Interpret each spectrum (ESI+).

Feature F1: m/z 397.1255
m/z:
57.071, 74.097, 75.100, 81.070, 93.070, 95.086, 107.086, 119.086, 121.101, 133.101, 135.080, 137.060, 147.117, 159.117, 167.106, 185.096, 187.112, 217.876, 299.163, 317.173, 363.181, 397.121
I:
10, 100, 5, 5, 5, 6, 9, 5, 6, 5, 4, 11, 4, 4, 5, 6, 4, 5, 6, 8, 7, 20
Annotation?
Ion formula C20H22NaO7+; adduct and structure open. Another ion of the same compound would help confirm this. Much of the strong signal is not assigned to this ion. Observed at 258 s.

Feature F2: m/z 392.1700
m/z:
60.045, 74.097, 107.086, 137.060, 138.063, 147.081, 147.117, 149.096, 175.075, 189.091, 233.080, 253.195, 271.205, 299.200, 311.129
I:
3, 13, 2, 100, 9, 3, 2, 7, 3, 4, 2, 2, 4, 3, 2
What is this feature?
[M+NH4]+ of C20H22O7; a weak lead is Nortrachelogenin, COc1cc(CC2COC(=O)C2(O)Cc2ccc(O)c(OC)c2)ccc1O or something close to it. Estimated probability 0.61. Observed at 258 s.
Peaks: 137.060: C8H9O2+

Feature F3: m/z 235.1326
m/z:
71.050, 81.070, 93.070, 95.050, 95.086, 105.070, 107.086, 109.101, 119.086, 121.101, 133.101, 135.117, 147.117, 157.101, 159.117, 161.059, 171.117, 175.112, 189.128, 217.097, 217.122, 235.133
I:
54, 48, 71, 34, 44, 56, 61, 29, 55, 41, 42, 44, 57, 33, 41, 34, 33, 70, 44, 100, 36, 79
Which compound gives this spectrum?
Ion formula C14H19O3+; adduct and structure open. Estimated probability 0.99. Observed at 262 s.
Peaks: 235.133: precursor; 217.122: C14H17O2+; 189.128: C13H17O+; 175.112: C12H15O+; 161.059: C10H9O2+; 119.086: C9H11+; 109.101: C8H13+; 107.086: C8H11+; 105.070: C8H9+; 95.086: C7H11+; 95.050: C6H7O+; 93.070: C7H9+; 81.070: C6H9+; 71.050: C4H7O+

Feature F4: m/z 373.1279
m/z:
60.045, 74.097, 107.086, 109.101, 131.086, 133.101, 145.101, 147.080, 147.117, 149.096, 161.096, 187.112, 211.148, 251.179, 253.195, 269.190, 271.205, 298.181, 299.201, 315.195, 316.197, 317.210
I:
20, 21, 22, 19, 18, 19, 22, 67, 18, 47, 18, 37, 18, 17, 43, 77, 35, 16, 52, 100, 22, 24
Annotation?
Fragments with one fitting formula: 161.096 C11H13O+, 109.101 C8H13+, 107.086 C8H11+. Observed at 263 s.

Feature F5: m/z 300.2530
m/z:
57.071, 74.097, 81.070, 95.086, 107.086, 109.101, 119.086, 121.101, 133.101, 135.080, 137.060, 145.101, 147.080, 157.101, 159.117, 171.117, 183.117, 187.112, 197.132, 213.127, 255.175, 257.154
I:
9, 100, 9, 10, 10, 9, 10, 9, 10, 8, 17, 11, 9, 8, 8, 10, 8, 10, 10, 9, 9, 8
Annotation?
Best ion formula, uncertain: C17H34NO3+. Estimated probability 0.77. Observed at 263 s.
Peaks: 137.060: C8H9O2+; 135.080: C9H11O+; 119.086: C9H11+; 109.101: C8H13+; 107.086: C8H11+; 95.086: C7H11+; 81.070: C6H9+; 57.071: C4H9+

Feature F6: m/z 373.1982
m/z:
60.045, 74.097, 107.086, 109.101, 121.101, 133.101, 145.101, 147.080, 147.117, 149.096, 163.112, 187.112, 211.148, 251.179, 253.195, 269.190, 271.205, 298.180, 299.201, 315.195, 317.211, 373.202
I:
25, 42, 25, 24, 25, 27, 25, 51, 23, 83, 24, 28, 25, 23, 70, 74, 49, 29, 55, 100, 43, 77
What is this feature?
Fragments with one fitting formula: 163.112 C11H15O+, 109.101 C8H13+, 107.086 C8H11+, 74.097 C4H12N+. Observed at 265 s.

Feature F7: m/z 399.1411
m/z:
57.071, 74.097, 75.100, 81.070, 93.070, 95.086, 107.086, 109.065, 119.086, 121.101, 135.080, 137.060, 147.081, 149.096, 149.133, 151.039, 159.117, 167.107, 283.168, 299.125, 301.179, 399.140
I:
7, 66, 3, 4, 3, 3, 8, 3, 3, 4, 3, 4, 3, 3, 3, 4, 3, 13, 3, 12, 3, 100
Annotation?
Best ion formula, uncertain: C20H24NaO7+. Observed at 265 s.

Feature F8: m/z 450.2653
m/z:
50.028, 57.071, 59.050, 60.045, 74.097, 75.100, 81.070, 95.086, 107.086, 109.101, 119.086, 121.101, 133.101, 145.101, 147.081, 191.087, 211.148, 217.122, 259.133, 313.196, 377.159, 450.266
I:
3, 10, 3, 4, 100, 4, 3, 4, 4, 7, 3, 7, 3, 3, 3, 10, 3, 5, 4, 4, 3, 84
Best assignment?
Fragments with one fitting formula: 109.101 C8H13+. Observed at 266 s.

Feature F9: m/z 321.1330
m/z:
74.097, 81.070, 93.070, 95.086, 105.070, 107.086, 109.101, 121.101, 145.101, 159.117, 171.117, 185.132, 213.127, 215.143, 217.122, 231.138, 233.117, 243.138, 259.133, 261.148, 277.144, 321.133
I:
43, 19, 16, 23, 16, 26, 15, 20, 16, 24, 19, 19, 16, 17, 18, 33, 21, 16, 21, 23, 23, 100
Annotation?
Best ion formula, uncertain: C17H21O6+. Estimated probability 0.65. Observed at 269 s.
Peaks: 321.133: precursor; 277.144: C16H21O4+; 259.133: C16H19O3+; 243.138: C16H19O2+; 233.117: C14H17O3+; 231.138: C15H19O2+; 217.122: C14H17O2+; 215.143: C15H19O+; 213.127: C15H17O+; 185.132: C14H17+; 109.101: C8H13+; 107.086: C8H11+; 105.070: C8H9+; 95.086: C7H11+; 93.070: C7H9+; 81.070: C6H9+

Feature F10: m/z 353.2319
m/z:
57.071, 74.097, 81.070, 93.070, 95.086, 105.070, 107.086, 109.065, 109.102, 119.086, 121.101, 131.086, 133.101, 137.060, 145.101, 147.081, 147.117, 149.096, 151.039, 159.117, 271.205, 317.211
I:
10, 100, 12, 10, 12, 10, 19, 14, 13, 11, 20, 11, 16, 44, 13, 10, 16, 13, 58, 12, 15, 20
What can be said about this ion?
Likely formula C20H32O5 ([M+H]+, ion C20H33O5+). Estimated probability 0.91. Observed at 269 s.
Peaks: 317.211: C20H29O3+; 271.205: C19H27O+; 151.039: C8H7O3+; 137.060: C8H9O2+; 119.086: C9H11+; 109.102: C8H13+; 109.065: C7H9O+; 107.086: C8H11+; 105.070: C8H9+; 95.086: C7H11+; 93.070: C7H9+; 81.070: C6H9+; 57.071: C4H9+

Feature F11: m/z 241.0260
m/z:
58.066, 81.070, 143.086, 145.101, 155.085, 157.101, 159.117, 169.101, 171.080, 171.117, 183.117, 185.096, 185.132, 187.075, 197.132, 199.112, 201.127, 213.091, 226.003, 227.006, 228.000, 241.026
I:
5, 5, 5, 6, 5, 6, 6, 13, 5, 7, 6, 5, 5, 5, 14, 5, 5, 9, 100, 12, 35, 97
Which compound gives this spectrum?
Fragments with one fitting formula: 81.070 C6H9+. Observed at 270 s.

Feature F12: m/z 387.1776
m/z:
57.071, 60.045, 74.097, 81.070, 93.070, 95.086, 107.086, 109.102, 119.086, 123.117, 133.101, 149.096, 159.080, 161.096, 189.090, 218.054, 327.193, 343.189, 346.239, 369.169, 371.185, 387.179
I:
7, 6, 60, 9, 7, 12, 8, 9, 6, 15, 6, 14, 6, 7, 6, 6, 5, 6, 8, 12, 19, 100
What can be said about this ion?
Best ion formula, uncertain: C20H28NaO6+. Estimated probability 0.63. Observed at 273 s.
Peaks: 387.179: precursor; 369.169: C20H26NaO5+; 343.189: C19H28NaO4+; 189.090: C12H13O2+; 161.096: C11H13O+; 159.080: C11H11O+; 123.117: C9H15+; 119.086: C9H11+; 109.102: C8H13+; 107.086: C8H11+; 95.086: C7H11+; 93.070: C7H9+; 81.070: C6H9+; 57.071: C4H9+

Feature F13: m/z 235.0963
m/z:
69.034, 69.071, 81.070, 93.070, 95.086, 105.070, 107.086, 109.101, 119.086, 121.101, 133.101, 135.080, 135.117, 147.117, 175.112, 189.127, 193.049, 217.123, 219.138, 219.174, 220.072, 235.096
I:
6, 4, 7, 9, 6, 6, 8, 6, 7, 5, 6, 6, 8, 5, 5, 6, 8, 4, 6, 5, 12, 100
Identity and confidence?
Likely formula C13H14O4 ([M+H]+, ion C13H15O4+). Estimated probability 0.83. Observed at 274 s.
Peaks: 235.096: precursor; 220.072: C12H12O4+•; 193.049: C10H9O4+; 135.080: C9H11O+; 119.086: C9H11+; 107.086: C8H11+; 105.070: C8H9+; 95.086: C7H11+; 93.070: C7H9+; 81.070: C6H9+; 69.071: C5H9+; 69.034: C4H5O+

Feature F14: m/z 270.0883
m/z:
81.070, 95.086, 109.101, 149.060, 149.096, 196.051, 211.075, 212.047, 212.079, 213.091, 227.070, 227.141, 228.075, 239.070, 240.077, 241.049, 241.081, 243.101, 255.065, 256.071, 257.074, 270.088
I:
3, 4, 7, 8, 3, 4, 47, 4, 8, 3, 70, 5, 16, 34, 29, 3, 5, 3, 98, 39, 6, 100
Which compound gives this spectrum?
Likely formula C14H11N3O3 ([M+H]+, ion C14H12N3O3+). Observed at 277 s.

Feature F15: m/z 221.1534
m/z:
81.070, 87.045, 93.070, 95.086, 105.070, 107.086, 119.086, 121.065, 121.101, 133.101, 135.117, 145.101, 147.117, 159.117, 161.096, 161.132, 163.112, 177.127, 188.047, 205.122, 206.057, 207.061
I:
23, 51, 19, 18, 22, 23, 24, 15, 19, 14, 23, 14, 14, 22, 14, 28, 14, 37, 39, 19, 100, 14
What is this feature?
Ion formula C14H21O2+; adduct and structure open. Estimated probability 1.00. Observed at 282 s.
Peaks: 205.122: C13H17O2+; 177.127: C12H17O+; 163.112: C11H15O+; 161.132: C12H17+; 161.096: C11H13O+; 121.065: C8H9O+; 119.086: C9H11+; 107.086: C8H11+; 105.070: C8H9+; 95.086: C7H11+; 93.070: C7H9+; 87.045: C4H7O2+; 81.070: C6H9+

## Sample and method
Source given for the study: environmental samples
MS platform: Q Exactive HF
Preparation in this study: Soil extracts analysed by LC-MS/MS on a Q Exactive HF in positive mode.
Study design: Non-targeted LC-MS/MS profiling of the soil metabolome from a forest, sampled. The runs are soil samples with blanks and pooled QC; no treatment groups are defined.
Sample metadata: setting: forest; material: forest soil; method: positive mode LC-MS/MS, Q Exactive HF
Dataset: Tuebingen Forest Soil Meta-Metabolome
MassIVE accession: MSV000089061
